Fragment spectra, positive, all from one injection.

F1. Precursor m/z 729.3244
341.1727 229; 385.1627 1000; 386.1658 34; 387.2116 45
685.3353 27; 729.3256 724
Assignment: Formula candidates: C42H49O11+ (score 0.16, explains 100%). Retention 3.7 min.

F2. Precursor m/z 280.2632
57.0697 100 = C4H9+; 67.0541 70 = C5H7+; 69.0683 145; 71.0854 69 = C5H11+
81.0686 186 = C6H9+; 83.0851 367 = C6H11+; 84.0805 110 = C5H10N+; 85.0644 66 = C5H9O+
95.0854 344 = C7H11+; 97.0645 116 = C6H9O+; 97.1012 281 = C7H13+; 100.0748 107 = C5H10NO+
105.0692 69 = C8H9+; 107.0845 138 = C8H11+; 109.1003 229 = C8H13+; 111.0795 65 = C7H11O+
114.0907 130 = C6H12NO+; 119.0854 64 = C9H11+; 121.1017 238 = C9H13+; 123.1173 71 = C9H15+
128.1051 57; 133.1009 82 = C10H13+; 135.1160 67 = C10H15+; 137.1312 115 = C10H17+
149.1315 69 = C11H17+; 154.1198 68; 156.1369 88 = C9H18NO+; 161.1331 93
165.1638 93 = C12H21+; 179.1784 161 = C13H23+; 198.1853 198 = C12H24NO+; 210.1841 57 = C13H24NO+
245.2286 341; 263.2367 1000 = C18H31O+; 264.2367 62; 280.2623 522 = C18H34NO+ (precursor)
Assignment: A weak lead: FA 18:2 amide, C18H33NO, [M+H]+. Retention 3.9 min.

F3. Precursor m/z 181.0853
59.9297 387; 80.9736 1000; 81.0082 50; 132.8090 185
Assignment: Ion formula probably C10H13O3+. Some main peaks are unassigned, so the spectrum may be mixed. Retention 4.0 min.

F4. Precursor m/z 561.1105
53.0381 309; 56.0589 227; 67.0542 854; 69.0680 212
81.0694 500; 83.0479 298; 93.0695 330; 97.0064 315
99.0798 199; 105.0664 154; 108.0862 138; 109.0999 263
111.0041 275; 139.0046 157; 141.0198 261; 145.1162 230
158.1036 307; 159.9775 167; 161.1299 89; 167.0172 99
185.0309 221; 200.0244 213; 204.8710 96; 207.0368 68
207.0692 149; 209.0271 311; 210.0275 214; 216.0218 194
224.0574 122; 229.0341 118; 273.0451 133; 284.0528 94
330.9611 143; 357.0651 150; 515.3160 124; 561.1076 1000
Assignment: Small ions: 93.0695 C7H9+, 81.0694 C6H9+, 67.0542 C5H7+, 53.0381 C4H5+. Retention 3.9 min.

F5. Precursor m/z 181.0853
57.0335 1000 = C3H5O+; 57.0572 64; 69.0421 129; 69.0527 39
77.0386 216 = C6H5+; 80.9730 81; 97.9861 148; 103.0554 79
Assignment: The ion is C10H13O3+. This scan alone may not settle the call. Retention 4.0 min.
Possible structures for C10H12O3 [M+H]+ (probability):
- CCC(=O)c1ccc(O)c(OC)c1 (0.13)
- 2-Phenyl-1,3-dioxan-5-ol, OC1COC(c2ccccc2)OC1 (0.10)
- none of these (0.77)

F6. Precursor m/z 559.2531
55.0534 45 = C4H7+; 83.0486 373 = C5H7O+; 111.0414 57 = C4H8NaO2+; 113.0951 28
179.0808 44; 201.1466 32; 215.0663 22; 223.1297 1000 = C11H20NaO3+
223.2038 27; 224.1329 33; 229.1430 26; 237.1452 61 = C12H22NaO3+
249.0875 37; 291.1226 153 = C16H19O5+; 335.1654 23; 459.1985 353
460.2039 24; 559.2490 188 = C28H40NaO10+ (precursor)
Assignment: C28H40NaO10+; most likely C28H40O10 as [M+Na]+. No structure assigned. Retention 4.1 min.
Possible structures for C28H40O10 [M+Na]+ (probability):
- CC=C(C)C(=O)OC(c1cc(OC)c2c(c1)OCO2)C(C)OC(=O)C(C)(O)C(C)OC(=O)CCCCCC (in silico) (0.16)
- none of these (0.84)

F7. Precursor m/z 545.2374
55.0536 32; 83.0488 429 = C5H7O+ from *C(=O)C(C)=CC; 99.0803 43 = C6H11O+ from *C(=O)CCCCC; 187.1325 38
209.1146 1000 = C10H18NaO3+; 210.1182 22; 255.1195 39; 291.1230 120 = C16H19O5+ from *C(C)C(OC(=O)C(C)=CC)c1cc(OC)c2c(c1)OCO2
445.1827 345; 446.1857 23; 545.2355 119 = C27H38NaO10+ (precursor)
Assignment: Likely Neohelmanthicin C, CC=C(C)C(=O)OC(c1cc(OC)c2c(c1)OCO2)C(C)OC(=O)C(C)(O)C(C)OC(=O)CCCCC (C27H38O10, [M+Na]+). Likely class: Benzodioxoles. Retention 3.8 min.
Possible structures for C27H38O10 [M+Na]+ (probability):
- Neohelmanthicin C, CC=C(C)C(=O)OC(c1cc(OC)c2c(c1)OCO2)C(C)OC(=O)C(C)(O)C(C)OC(=O)CCCCC (0.73)
- none of these (0.27)

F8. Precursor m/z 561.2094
40.0597 20; 43.0530 46 = C3H7+; 55.0541 417 = C4H7+; 83.0489 1000 = C5H7O+
83.0952 36; 99.0796 127 = C6H11O+; 113.0594 79 = C6H9O2+; 139.0065 82
191.0693 55 = C11H11O3+; 209.0798 24; 269.9527 22; 313.2002 79 = C17H29O5+
430.8713 52
Assignment: C27H38KO10+; most likely C27H38O10 as [M+K]+. No structure assigned. Likely class: Benzodioxoles. This ion alone may not settle the call. Retention 3.8 min.

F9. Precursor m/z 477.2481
43.0174 370 = C2H3O+; 43.0537 1000 = C3H7+; 57.0692 327 = C4H9+; 69.0311 170
69.0682 105; 71.0845 144 = C5H11+; 95.0845 116 = C7H11+; 105.0700 100 = C8H9+
128.0607 167 = C10H8+•; 129.0686 115 = C10H9+; 131.0852 78 = C10H11+; 141.0687 116 = C11H9+
143.0297 75; 143.0848 231 = C11H11+; 149.0580 98 = C9H9O2+; 153.0705 137 = C12H9+
157.0990 214; 160.0877 160 = C11H12O+•; 161.0946 514 = C11H13O+; 165.0668 112
170.0720 95; 171.0792 613 = C12H11O+; 172.0872 90; 173.0914 122
174.0659 98; 185.0974 278; 187.0121 136; 188.0832 269 = C12H12O2+•
189.0911 196 = C12H13O2+; 199.0731 132; 213.0895 134 = C14H13O2+; 215.0674 250
216.0756 144; 217.0838 199 = C13H13O3+; 233.1106 134; 251.0899 147 = C13H15O5+
Assignment: Ion formula probably C26H37O8+. Possibly formed in the source. Retention 3.8 min.

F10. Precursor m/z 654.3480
43.0173 550 = C2H3O+; 43.0532 418 = C3H7+; 55.0537 484 = C4H7+; 57.0692 458 = C4H9+
71.0850 568 = C5H11+; 83.0485 807 = C5H7O+; 99.0800 195 = C6H11O+; 143.0845 934 = C11H11+
147.0789 390 = C10H11O+; 157.0660 98; 159.0797 264 = C11H11O+; 160.0877 626 = C11H12O+•
161.0948 374 = C11H13O+; 170.0722 107 = C12H10O+•; 171.0784 212; 172.0881 288 = C12H12O+•
173.0953 117 = C12H13O+; 177.0892 76 = C11H13O2+; 185.0959 115 = C13H13O+; 187.0759 256 = C12H11O2+
189.0900 1000 = C12H13O2+; 199.0747 363 = C13H11O2+; 205.0853 270 = C12H13O3+; 213.0901 285 = C14H13O2+
215.1054 193 = C14H15O2+; 217.0870 282 = C16H11N+•; 231.1006 593 = C14H15O3+; 233.0783 169
233.1163 143 = C14H17O3+; 241.0835 118 = C15H13O3+; 249.1135 145 = C17H15NO+•; 251.0910 403 = C13H15O5+
259.0974 175 = C15H15O4+; 277.1067 356 = C15H17O5+; 289.1422 88 = C17H21O4+; 335.1821 76 = C19H27O5+
Assignment: Ion formula probably C33H52NO12+. Retention 3.8 min.

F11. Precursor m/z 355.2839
41.0373 104 = C3H5+; 43.0537 211 = C3H7+; 55.0538 469 = C4H7+; 57.0695 199 = C4H9+
65.0374 71 = C5H5+; 66.0041 24; 67.0536 1000 = C5H7+; 69.0696 319 = C5H9+
71.0849 61 = C5H11+; 79.0542 84 = C6H7+; 80.9993 32; 81.0692 701 = C6H9+
82.0713 55; 83.0489 51 = C5H7O+; 83.0853 246 = C6H11+; 84.0922 37
91.0527 82; 93.0687 132 = C7H9+; 95.0856 541 = C7H11+; 97.0637 92 = C6H9O+
99.0796 21; 100.9910 29; 105.0694 128 = C8H9+; 107.0851 147 = C8H11+
109.0639 41 = C7H9O+; 109.1007 82 = C8H13+; 119.0167 38; 119.0846 61 = C9H11+
121.1000 146 = C9H13+; 123.0460 27; 123.1142 32; 133.0996 67 = C10H13+
282.1823 37
Assignment: C21H39O4+; most likely C21H38O4 as [M+H]+. No structure assigned. Retention 4.0 min.

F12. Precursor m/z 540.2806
71.0855 30; 99.0801 90 = C6H11O+; 187.1321 724 = C10H19O3+; 209.0803 54 = C11H13O4+
215.1275 318 = C11H19O4+; 261.1101 36; 279.1222 96 = C15H19O5+; 307.1163 30
405.1887 129 = C22H29O7+; 423.2010 1000 = C22H31O8+; 424.2041 30
Assignment: [M+NH4]+ of C27H38O10; best candidate, uncertain: Neohelmanthicin C, CC=C(C)C(=O)OC(c1cc(OC)c2c(c1)OCO2)C(C)OC(=O)C(C)(O)C(C)OC(=O)CCCCC. Likely class: Benzodioxoles. Retention 3.8 min.
Possible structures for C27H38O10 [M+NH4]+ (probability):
- Neohelmanthicin C, CC=C(C)C(=O)OC(c1cc(OC)c2c(c1)OCO2)C(C)OC(=O)C(C)(O)C(C)OC(=O)CCCCC (0.60)
- none of these (0.40)

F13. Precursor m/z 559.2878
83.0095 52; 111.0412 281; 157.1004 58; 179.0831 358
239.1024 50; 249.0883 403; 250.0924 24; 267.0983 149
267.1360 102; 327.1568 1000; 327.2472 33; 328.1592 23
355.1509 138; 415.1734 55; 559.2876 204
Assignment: Small ions: 157.1004 C12H13+. Formula candidates: C29H44NaO9+ (score 0.14, explains 89%). Retention 3.9 min.

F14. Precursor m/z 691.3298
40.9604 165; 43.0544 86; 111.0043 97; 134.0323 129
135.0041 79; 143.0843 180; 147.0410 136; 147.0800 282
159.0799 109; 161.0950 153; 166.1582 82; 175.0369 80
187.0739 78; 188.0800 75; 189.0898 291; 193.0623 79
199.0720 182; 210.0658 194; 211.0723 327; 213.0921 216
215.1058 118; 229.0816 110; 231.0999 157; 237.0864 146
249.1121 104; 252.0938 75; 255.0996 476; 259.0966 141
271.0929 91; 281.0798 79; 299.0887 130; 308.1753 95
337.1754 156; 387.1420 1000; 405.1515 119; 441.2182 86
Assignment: Small ions: 166.1582 C11H20N+, 43.0544 C3H7+. Formula candidates: C34H52NaO13+ (score 0.10, explains 91%). Retention 4.1 min.

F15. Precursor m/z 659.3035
43.0173 280 = C2H3O+; 43.0538 276 = C3H7+; 55.0531 81 = C4H7+; 57.0698 141 = C4H9+
71.0483 109 = C4H7O+; 83.0488 414 = C5H7O+; 113.0958 97 = C7H13O+; 143.0852 504 = C11H11+
161.0955 521 = C11H13O+; 171.0798 493 = C12H11O+; 175.1127 83; 185.0956 280 = C13H13O+
187.0751 104 = C12H11O2+; 188.0828 94; 189.0903 1000 = C12H13O2+; 190.0966 80
193.0612 77 = C12H10NaO+; 195.0783 87 = C12H12NaO+; 199.0743 230 = C13H11O2+; 203.1072 168 = C13H15O2+
205.0854 219 = C12H13O3+; 205.1219 80 = C13H17O2+; 213.0901 442 = C14H13O2+; 215.1058 113 = C14H15O2+
217.0853 83 = C13H13O3+; 231.1008 617 = C14H15O3+; 237.0886 98; 241.0852 181 = C15H13O3+
253.0839 135; 255.0980 142 = C14H16NaO3+; 259.0963 205 = C15H15O4+; 277.1058 282
281.1150 81; 323.1614 129; 387.1425 148; 453.2260 89
Assignment: C33H48NaO12+; most likely C33H48O12 as [M+Na]+. No structure assigned. This scan alone may not settle the call. Retention 3.9 min.
Possible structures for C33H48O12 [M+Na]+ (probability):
- CC=C(C)C(=O)OC1C(C)=C2C(C1OC(=O)CCCCCC)C(C)(OC(C)=O)CC(OC(=O)CCC)C1(O)C2OC(=O)C1(C)O (in silico) (0.08)
- CC=C(C)C(=O)OC1C(C)=C2C(C1OC(=O)CCCCCCC)C(C)(OC(C)=O)CC(OC(=O)CC)C1(O)C2OC(=O)C1(C)O (0.06)
- CC=C(C)C(=O)OC1C(C)=C2C(C1OC(=O)CCCCC)C(C)(OC(C)=O)CC(OC(=O)CCC)C1(O)C2OC2OCOC21C (0.04)
- none of these (0.82)

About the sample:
Organism: Thapsia garganica
Preparation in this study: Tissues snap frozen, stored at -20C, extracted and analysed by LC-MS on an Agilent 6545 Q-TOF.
Project: Thapsia Chemical Defense
Repository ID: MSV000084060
